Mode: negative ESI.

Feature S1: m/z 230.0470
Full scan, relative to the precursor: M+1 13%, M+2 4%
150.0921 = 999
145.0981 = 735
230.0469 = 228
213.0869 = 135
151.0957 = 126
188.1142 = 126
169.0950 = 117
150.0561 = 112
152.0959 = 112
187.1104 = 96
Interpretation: Composition C9H12NO4S-; not identified further. This scan alone may not settle the call. Some main peaks are unassigned, so the spectrum may be mixed. It comes off at 1.6 min. Energy setting: 15.

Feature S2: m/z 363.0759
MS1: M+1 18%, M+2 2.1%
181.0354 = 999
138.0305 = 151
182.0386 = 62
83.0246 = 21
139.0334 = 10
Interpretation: Best ion formula, uncertain: C15H15N4O5S-. (p = 0.52). It comes off at 1.7 min. Energy setting: 15.
Annotated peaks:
  138.0305 = C5H4N3O2-
  181.0354 = C6H5N4O3-

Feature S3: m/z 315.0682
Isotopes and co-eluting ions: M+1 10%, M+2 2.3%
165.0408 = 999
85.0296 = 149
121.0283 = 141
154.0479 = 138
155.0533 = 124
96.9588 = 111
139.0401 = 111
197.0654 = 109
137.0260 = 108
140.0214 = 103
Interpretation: Unknown. It comes off at 1.8 min. Energy setting: 15.

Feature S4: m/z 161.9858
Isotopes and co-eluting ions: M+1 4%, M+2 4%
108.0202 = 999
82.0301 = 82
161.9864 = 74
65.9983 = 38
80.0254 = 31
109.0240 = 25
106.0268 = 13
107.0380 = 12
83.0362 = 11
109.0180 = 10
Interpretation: Best ion formula, uncertain: C4H4NO4S-. This scan alone may not settle the call. Some main peaks are unassigned, so the spectrum may be mixed. It comes off at 1.8 min. Energy setting: 15.

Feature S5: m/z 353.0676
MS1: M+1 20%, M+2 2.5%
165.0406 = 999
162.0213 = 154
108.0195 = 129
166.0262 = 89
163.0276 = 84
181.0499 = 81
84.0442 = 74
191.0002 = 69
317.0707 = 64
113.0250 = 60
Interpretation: Unknown. It comes off at 1.8 min. Energy setting: 15.

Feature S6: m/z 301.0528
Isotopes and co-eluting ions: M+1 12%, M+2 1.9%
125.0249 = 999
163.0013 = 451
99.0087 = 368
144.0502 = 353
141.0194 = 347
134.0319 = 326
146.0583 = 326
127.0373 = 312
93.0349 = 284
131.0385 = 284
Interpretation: Not annotated. It comes off at 1.9 min. Energy setting: 15.

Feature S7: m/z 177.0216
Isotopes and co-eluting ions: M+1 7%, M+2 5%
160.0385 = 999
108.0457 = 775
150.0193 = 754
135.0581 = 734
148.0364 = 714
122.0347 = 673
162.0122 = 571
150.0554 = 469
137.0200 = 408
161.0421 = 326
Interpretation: Best ion formula, uncertain: C6H7O6-. What was isolated is the M+2 isotope of that ion. It comes off at 1.9 min. Energy setting: 15.

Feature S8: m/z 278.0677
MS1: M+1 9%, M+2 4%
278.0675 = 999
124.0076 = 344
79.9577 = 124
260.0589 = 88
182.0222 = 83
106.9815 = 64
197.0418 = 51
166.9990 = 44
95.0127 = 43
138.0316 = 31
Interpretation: Neutral losses: H2O to 260.0589. It comes off at 2.0 min. Energy setting: 15.

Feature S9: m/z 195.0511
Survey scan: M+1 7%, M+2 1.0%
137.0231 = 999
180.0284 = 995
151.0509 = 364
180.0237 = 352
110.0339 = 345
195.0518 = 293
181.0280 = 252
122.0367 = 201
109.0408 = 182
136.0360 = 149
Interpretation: Best ion formula, uncertain: C7H7N4O3-. Class: Imidazopyrimidines. (p = 0.76). It comes off at 2.0 min. Energy setting: 15.
Annotated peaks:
  109.0408 = C5H5N2O- loss of C2H2N2O2
  122.0367 = C5H4N3O- loss of C2H3NO2
  195.0518 = C7H7N4O3- (precursor)

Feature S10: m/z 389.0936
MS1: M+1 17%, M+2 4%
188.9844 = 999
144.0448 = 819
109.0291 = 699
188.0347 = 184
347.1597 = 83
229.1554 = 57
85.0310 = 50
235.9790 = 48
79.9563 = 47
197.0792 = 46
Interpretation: Formula candidates: C17H17N4O5S-, score 0.12. It comes off at 2.1 min. Energy setting: 15.

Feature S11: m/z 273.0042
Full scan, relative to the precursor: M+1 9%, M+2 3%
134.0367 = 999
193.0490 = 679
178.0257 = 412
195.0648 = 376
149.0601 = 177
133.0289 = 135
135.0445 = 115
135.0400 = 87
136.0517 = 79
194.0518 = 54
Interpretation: Likely formula C10H10O7S ([M-H]-, ion C10H9O7S-). It comes off at 2.2 min. Energy setting: 15.

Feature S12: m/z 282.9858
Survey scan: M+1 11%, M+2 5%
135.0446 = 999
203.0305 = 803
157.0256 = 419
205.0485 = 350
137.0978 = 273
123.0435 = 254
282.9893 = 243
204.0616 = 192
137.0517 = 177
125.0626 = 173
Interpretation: Neutral losses: SO3 to 203.0305. It comes off at 2.2 min. Energy setting: 15.

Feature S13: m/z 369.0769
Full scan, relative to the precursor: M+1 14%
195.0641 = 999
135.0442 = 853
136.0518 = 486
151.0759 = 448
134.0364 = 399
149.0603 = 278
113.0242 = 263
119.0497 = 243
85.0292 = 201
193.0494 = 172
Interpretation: Best ion formula, uncertain: C14H16F3O8-. This ion alone may not settle the call. (p = 0.63). It comes off at 2.3 min. Energy setting: 15.
Annotated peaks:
  85.0292 = C4H5O2-
  113.0242 = C5H5O3-
  119.0497 = C8H7O-
  149.0603 = C9H9O2-
  151.0759 = C9H11O2-
  193.0494 = C8H8F3O2-

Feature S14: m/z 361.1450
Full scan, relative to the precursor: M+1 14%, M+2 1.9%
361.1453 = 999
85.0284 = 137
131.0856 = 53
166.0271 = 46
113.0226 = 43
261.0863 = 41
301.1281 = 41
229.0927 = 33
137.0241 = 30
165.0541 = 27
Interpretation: Unassigned. It comes off at 2.3 min. Energy setting: 15.

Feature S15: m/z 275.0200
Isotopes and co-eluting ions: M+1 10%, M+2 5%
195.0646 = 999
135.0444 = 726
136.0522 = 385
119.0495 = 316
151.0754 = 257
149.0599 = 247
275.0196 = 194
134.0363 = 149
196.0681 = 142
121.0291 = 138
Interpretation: Composition C10H11O7S-; not identified further. Class: Phenylpropanoic acids. (p = 1.00). It comes off at 2.4 min. Energy setting: 15.
Annotated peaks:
  119.0495 = C8H7O-
  121.0291 = C7H5O2-
  135.0444 = C8H7O2-
  149.0599 = C9H9O2-
  151.0754 = C9H11O2-

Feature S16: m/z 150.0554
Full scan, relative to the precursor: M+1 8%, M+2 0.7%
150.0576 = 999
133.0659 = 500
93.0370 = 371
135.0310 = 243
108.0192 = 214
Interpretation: Best ion formula, uncertain: C8H8NO2-. Some main peaks are unassigned, so the spectrum may be mixed. It comes off at 2.6 min. Energy setting: 15.

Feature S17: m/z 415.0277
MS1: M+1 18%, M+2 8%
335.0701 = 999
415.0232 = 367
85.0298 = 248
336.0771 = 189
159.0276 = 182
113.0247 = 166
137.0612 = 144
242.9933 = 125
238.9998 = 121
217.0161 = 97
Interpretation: Best ion formula, uncertain: C14H16NaO11S-. This ion alone may not settle the call. It comes off at 2.6 min. Energy setting: 15.

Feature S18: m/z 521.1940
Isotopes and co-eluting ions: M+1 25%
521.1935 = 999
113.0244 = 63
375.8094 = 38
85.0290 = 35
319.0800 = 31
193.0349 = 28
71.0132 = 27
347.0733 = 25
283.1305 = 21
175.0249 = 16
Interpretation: Unknown. It comes off at 2.6 min. Energy setting: 15.

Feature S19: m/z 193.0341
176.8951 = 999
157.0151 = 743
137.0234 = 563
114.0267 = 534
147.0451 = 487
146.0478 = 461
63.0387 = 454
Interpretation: Best ion formula, uncertain: C6H9O7-. This scan alone may not settle the call. Some main peaks are unassigned, so the spectrum may be mixed. It comes off at 2.7 min. Energy setting: 15.

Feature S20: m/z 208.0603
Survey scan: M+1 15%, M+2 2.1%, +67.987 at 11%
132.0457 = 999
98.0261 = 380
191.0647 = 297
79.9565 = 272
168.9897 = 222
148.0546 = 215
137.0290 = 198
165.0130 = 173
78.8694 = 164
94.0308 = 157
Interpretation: Best ion formula, uncertain: C10H10NO4-. This scan alone may not settle the call. Some main peaks are unassigned, so the spectrum may be mixed. It comes off at 2.7 min. Energy setting: 15.

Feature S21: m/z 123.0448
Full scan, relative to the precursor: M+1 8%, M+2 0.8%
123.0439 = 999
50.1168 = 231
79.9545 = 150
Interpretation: Composition C7H7O2-; not identified further. May be an in-source fragment. It comes off at 2.8 min. Energy setting: 15.

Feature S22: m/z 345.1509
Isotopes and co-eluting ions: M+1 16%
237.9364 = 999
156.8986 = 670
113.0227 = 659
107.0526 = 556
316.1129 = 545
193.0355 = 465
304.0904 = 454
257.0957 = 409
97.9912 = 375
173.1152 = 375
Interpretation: Unknown. It comes off at 2.8 min. Energy setting: 15.

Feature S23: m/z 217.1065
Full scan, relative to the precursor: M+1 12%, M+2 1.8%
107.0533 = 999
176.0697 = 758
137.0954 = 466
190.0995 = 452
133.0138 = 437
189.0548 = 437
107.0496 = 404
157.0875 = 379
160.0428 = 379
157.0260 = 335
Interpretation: Best ion formula, uncertain: C10H17O5-. This scan alone may not settle the call. Some main peaks are unassigned, so the spectrum may be mixed. It comes off at 2.8 min. Energy setting: 15.

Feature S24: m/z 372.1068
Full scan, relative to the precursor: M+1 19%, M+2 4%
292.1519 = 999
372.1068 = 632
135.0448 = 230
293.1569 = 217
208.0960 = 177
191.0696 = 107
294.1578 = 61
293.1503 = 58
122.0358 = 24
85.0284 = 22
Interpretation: Formula candidates: C11H22N3O9S-, score 0.08. Neutral losses: SO3 to 292.1519. It comes off at 2.8 min. Energy setting: 15.

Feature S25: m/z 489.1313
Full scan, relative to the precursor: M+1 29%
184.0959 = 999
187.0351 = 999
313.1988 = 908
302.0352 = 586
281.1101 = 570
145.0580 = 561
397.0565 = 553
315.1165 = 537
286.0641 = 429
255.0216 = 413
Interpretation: No annotation. It comes off at 3.1 min. Energy setting: 15.

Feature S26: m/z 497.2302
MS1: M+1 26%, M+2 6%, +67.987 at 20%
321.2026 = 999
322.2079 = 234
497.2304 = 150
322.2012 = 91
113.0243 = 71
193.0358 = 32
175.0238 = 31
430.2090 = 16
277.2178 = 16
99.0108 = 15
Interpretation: Best ion formula, uncertain: C25H35O10-. What was isolated is the M+2 isotope of that ion. It comes off at 3.2 min. Energy setting: 15.

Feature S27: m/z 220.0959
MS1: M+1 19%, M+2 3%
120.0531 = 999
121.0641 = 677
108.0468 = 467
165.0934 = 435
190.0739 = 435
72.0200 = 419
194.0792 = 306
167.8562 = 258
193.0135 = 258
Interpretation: Best ion formula, uncertain: C12H14NO3-. This scan alone may not settle the call. Some main peaks are unassigned, so the spectrum may be mixed. It comes off at 3.3 min. Energy setting: 15.

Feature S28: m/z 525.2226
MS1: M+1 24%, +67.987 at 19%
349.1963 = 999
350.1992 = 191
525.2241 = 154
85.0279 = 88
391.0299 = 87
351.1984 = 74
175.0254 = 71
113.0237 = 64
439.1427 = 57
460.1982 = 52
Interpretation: Best ion formula, uncertain: C28H33N2O8-. This scan alone may not settle the call. (p = 0.70). It comes off at 3.4 min. Energy setting: 15.
Structure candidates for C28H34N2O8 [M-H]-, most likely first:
  CCCCc1ccc(OC2OC(C(=O)O)C(O)C(O)C2O)c(-c2nc3ccc(CCCC)cc3c(=O)[nH]2)c1: 0.23
  not listed: 0.77
Annotated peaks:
  113.0237 = C5H5O3-
  175.0254 = C6H7O6-
  460.1982 = C24H30NO8- loss of C4H3N
  525.2241 = C28H33N2O8- (precursor)

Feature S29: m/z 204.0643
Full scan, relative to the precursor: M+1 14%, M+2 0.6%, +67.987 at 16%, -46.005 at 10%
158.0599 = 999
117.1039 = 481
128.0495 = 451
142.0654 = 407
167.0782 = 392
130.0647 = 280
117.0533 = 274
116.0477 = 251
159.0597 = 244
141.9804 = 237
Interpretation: Neutral losses: CH2O2 to 158.0599, C2H2O3 to 130.0647. It comes off at 3.4 min. Energy setting: 15.

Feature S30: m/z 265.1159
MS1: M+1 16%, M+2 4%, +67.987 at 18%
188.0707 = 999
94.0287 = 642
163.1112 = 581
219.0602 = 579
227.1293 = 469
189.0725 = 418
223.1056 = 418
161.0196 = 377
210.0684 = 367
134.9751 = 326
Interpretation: Neutral losses: C2H2O to 223.1056. It comes off at 3.6 min. Energy setting: 15.

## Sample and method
Acquired on: Waters SYNAPT G2-S
